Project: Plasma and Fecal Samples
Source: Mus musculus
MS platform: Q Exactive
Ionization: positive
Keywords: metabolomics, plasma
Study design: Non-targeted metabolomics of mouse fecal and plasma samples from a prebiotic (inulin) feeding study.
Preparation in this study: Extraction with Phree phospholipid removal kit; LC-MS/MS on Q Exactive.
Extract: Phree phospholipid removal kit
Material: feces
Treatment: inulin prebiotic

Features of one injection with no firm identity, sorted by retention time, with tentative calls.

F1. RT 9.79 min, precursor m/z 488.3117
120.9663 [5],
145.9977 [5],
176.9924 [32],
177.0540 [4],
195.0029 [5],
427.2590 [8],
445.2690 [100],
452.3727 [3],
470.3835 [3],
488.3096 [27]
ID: Likely the lipid LPE O-18:1 (C23H48NO6P, [M+Na]+).
Fragment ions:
- 488.3096 C23H48NNaO6P+ (precursor)
- 445.2690 C21H43NaO6P+
- 427.2590 C21H41NaO5P+
- 195.0029 C3H9NaO6P+
- 177.0540 C10H9O3+
- 176.9924 C3H7NaO5P+
- 145.9977 C2H6NNaO3P+

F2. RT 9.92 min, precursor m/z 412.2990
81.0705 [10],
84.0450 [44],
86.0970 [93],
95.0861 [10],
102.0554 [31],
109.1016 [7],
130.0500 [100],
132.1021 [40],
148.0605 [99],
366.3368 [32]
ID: Fragments with one fitting formula: 132.1021 C6H14NO2+, 130.0500 C5H8NO3+, 109.1016 C8H13+, 102.0554 C4H8NO2+, 95.0861 C7H11+, 86.0970 C5H12N+, 84.0450 C4H6NO+, 81.0705 C6H9+. Commonly read as 86.0970 (leucine or isoleucine immonium), 84.0450 (glutamate or glutamine fragment), though other structures fit. No formula scored well. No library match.

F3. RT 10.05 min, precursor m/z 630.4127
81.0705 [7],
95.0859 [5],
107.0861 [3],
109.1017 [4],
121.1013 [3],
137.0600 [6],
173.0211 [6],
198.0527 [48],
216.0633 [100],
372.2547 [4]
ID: Tentative formulas, best first: C33H61NO8P+, score 0.56. Top candidate: [M+H]+ of C33H60NO8P. If C33H61NO8P+: fragments: 216.0633 C5H15NO6P+, 198.0527 C5H13NO5P+, 173.0211 C3H10O6P+, 137.0600 C8H9O2+, 95.0859 C7H11+, 81.0705 C6H9+. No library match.

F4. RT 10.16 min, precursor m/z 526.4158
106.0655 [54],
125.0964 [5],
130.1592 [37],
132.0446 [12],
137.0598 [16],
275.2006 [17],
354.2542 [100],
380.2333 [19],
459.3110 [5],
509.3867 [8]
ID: Fragments with one fitting formula: 130.1592 C8H20N+, 125.0964 C8H13O+, 106.0655 C7H8N+. No formula scored well. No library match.

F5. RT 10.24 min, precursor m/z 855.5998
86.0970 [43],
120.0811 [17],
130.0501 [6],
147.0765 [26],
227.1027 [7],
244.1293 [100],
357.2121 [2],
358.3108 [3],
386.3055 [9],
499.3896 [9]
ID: Fragments with one fitting formula: 147.0765 C5H11N2O3+, 130.0501 C5H8NO3+, 120.0811 C8H10N+, 86.0970 C5H12N+. Commonly read as 120.0811 (phenylalanine immonium), 86.0970 (leucine or isoleucine immonium), though other structures fit. No formula scored well. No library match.

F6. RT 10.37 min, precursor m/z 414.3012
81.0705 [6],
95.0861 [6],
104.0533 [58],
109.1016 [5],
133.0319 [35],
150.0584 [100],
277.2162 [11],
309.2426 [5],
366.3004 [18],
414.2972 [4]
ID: Fragments with one fitting formula: 95.0861 C7H11+, 81.0705 C6H9+. No formula scored well. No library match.

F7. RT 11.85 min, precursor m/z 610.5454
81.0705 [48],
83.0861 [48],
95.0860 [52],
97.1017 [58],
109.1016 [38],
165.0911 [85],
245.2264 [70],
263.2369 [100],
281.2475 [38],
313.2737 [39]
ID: Fragments with one fitting formula: 109.1016 C8H13+, 97.1017 C7H13+, 95.0860 C7H11+, 83.0861 C6H11+, 81.0705 C6H9+. No formula scored well. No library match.

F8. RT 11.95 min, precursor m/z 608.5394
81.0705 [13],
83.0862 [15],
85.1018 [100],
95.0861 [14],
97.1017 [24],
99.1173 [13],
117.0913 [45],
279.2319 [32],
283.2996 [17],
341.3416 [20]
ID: Tentative formulas, best first: C41H70NO2+, score 0.86. If C41H70NO2+: peaks explained: 341.3416 C22H45O2+, 283.2996 C19H39O+, 279.2319 C18H31O2+, 117.0913 C6H13O2+, 99.1173 C7H15+, 97.1017 C7H13+, 95.0861 C7H11+, 85.1018 C6H13+, 83.0862 C6H11+, 81.0705 C6H9+. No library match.
